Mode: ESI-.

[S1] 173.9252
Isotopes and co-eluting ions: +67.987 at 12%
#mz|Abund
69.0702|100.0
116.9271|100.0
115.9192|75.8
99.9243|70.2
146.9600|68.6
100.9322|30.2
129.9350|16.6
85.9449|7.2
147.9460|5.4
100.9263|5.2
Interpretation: Likely inorganic or metal-containing ion. Confidence 0.80. Retention time: 177 s. Collision energy 21.5.

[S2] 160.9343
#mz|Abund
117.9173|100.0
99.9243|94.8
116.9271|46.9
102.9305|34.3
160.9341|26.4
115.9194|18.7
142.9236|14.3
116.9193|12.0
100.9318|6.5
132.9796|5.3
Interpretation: Likely inorganic or metal-containing ion. Confidence 0.80. The spectrum may be mixed. Retention time: 178 s. Collision energy 21.5.

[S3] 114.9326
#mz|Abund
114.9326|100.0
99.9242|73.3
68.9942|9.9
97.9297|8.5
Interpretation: Likely inorganic or metal-containing ion. A better scan would help confirm this. Confidence 0.78. Retention time: 178 s. Collision energy 21.5.

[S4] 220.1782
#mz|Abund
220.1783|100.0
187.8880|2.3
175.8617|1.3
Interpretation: Likely inorganic or metal-containing ion. A better scan would help confirm this. Confidence 0.78. Retention time: 181 s. Collision energy 21.5.

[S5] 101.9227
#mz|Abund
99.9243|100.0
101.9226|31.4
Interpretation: Likely inorganic or metal-containing ion. A better scan would help confirm this. Confidence 0.78. The spectrum may be mixed. Retention time: 181 s. Collision energy 21.5.

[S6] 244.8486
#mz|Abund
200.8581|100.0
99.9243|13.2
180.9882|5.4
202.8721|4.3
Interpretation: Likely inorganic or metal-containing ion. A better scan would help confirm this. Confidence 0.78. Retention time: 181 s. Collision energy 21.5.

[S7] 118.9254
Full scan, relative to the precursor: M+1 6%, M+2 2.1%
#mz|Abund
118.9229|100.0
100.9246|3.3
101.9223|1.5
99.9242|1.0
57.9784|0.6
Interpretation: Likely inorganic or metal-containing ion. Confidence 0.80. Retention time: 181 s. Collision energy 21.5.

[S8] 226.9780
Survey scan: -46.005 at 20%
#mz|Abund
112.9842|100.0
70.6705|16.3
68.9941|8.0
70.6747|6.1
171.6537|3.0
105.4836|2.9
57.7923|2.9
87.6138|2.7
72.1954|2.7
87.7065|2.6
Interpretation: Likely inorganic or metal-containing ion. A better scan would help confirm this. Confidence 0.78. Retention time: 181 s. Collision energy 21.5.

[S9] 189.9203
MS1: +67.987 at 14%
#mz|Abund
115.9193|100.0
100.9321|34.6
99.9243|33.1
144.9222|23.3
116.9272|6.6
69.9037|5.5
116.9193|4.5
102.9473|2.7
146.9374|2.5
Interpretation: Likely inorganic or metal-containing ion. Confidence 0.80. Retention time: 182 s. Collision energy 21.5.

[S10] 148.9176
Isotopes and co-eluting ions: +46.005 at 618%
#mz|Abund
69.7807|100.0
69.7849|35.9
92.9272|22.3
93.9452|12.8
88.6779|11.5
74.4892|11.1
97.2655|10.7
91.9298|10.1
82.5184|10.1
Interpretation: Likely inorganic or metal-containing ion. A better scan would help confirm this. Confidence 0.78. Retention time: 183 s. Collision energy 21.5.

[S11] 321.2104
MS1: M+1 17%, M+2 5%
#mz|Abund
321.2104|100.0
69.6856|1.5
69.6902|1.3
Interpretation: Ion formula probably C16H33O4S-. A better scan would help confirm this. Retention time: 184 s. Collision energy 21.5.

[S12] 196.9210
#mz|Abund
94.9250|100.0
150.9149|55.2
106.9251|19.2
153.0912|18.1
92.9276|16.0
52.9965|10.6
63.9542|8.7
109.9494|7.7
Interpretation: Likely inorganic or metal-containing ion. A better scan would help confirm this. Confidence 0.78. Retention time: 184 s. Collision energy 21.5.

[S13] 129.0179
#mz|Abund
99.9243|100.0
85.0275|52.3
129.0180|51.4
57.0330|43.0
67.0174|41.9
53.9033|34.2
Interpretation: Likely inorganic or metal-containing ion. A better scan would help confirm this. Confidence 0.78. The spectrum may be mixed. Retention time: 185 s. Collision energy 21.5.

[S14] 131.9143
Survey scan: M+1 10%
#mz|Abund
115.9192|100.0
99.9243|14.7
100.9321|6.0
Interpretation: Likely inorganic or metal-containing ion. A better scan would help confirm this. Confidence 0.78. Retention time: 186 s. Collision energy 21.5.

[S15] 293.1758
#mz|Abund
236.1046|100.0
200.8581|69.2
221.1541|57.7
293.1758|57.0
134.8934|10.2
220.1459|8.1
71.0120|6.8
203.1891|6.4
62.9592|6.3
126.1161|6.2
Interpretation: Ion C17H25O4-, likely [M-H]- of C17H26O4; structure open. A better scan would help confirm this. Confidence 0.92. The spectrum may be mixed. Retention time: 186 s. Collision energy 21.5.
Chance of each structure for C17H26O4 [M-H]-: CC(C)(C)C1=CC(O)(CCC(=O)O)C=C(C(C)(C)C)C1=O (0.33); CCOC(=O)C1=CC(O)(C(C)(C)C)C(=O)C(C(C)(C)C)=C1 (0.04); (3,5-ditert-butyl-4-hydroxyphenyl) 3-hydroxypropanoate, CC(C)(C)c1cc(OC(=O)CCO)cc(C(C)(C)C)c1O (0.04); something else (0.59)
Assigned peaks: 293.1758 = C17H25O4- precursor; 236.1046 = C13H16O4-•; 221.1541 = C14H21O2-

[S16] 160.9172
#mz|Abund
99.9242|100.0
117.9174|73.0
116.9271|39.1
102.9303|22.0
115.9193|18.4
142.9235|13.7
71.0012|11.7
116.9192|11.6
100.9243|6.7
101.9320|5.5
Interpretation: Likely inorganic or metal-containing ion. Confidence 0.80. The spectrum may be mixed. Retention time: 187 s. Collision energy 21.5.

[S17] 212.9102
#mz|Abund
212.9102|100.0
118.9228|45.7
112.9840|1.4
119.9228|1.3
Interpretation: Likely inorganic or metal-containing ion. Confidence 0.80. Retention time: 187 s. Collision energy 21.5.

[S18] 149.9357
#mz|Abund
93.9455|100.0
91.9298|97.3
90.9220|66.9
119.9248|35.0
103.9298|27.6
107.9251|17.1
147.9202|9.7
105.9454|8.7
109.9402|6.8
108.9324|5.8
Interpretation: Likely inorganic or metal-containing ion. Confidence 0.80. Retention time: 187 s. Collision energy 21.5.

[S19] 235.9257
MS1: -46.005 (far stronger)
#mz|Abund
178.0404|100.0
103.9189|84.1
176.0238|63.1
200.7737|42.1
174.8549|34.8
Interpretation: Likely inorganic or metal-containing ion. A better scan would help confirm this. Confidence 0.78. Retention time: 187 s. Collision energy 21.5.

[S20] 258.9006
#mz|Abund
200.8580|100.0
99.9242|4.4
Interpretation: Likely inorganic or metal-containing ion. A better scan would help confirm this. Confidence 0.78. Retention time: 188 s. Collision energy 21.5.

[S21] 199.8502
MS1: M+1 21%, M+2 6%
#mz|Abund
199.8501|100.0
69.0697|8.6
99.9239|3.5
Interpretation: Likely inorganic or metal-containing ion. A better scan would help confirm this. Confidence 0.78. Retention time: 188 s. Collision energy 21.5.

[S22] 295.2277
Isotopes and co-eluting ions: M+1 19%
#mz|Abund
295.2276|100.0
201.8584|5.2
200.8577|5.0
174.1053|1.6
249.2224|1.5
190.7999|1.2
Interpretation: Ion formula probably C18H31O3-. Retention time: 188 s. Collision energy 21.5.

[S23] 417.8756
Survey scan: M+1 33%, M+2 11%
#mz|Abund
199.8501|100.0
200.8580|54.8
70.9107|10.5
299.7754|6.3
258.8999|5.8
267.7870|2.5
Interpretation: Likely inorganic or metal-containing ion. Confidence 0.80. Retention time: 189 s. Collision energy 21.5.

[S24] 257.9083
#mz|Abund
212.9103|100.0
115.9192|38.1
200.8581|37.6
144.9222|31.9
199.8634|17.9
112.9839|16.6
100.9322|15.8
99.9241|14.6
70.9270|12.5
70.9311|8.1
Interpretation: Likely inorganic or metal-containing ion. Confidence 0.80. Retention time: 189 s. Collision energy 21.5.

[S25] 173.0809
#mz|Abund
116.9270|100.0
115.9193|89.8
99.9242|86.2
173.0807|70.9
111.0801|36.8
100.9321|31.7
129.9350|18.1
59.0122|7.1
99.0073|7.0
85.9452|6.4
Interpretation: Likely inorganic or metal-containing ion. Confidence 0.80. Retention time: 190 s. Collision energy 21.5.

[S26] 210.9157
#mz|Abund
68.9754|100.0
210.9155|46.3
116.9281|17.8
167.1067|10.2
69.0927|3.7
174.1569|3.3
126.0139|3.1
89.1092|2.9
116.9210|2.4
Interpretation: Likely inorganic or metal-containing ion. Confidence 0.80. Retention time: 190 s. Collision energy 21.5.

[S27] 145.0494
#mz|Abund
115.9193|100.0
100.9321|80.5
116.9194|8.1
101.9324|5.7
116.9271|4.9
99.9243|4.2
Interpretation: Likely inorganic or metal-containing ion. Confidence 0.80. The spectrum may be mixed. Retention time: 191 s. Collision energy 21.5.

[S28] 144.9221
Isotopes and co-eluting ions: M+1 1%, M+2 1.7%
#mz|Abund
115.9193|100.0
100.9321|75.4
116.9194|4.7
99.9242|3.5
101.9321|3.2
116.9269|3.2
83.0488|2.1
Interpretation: Likely inorganic or metal-containing ion. Confidence 0.80. Retention time: 191 s. Collision energy 21.5.

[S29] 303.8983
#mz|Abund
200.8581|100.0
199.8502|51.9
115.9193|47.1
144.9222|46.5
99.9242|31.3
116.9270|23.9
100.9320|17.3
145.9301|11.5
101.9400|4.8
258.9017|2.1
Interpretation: Likely inorganic or metal-containing ion. Confidence 0.80. Retention time: 191 s. Collision energy 21.5.

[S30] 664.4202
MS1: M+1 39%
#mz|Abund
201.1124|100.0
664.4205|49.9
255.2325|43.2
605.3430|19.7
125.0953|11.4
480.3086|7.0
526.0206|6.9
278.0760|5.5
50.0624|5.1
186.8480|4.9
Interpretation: Tentatively the lipid PC 25:1;O2 (C33H64NO10P, [M-H]-). Confidence 0.56. Retention time: 192 s. Collision energy 21.5.
Assigned peaks: 664.4205 = C33H63NO10P- precursor; 480.3086 = C23H47NO7P-; 255.2325 = C16H31O2-; 201.1124 = C10H17O4-

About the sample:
Species: Solanum lycopersicum
Acquired on: Thermo Q Exactive Plus Orbitrap
This injection: extract: isopropanol/chloroform/methanol lipid extraction; strain: Moneymaker; material: roots; treatment: hypoxia (48 h waterlogging); method: C30 reversed phase, negative mode
Title: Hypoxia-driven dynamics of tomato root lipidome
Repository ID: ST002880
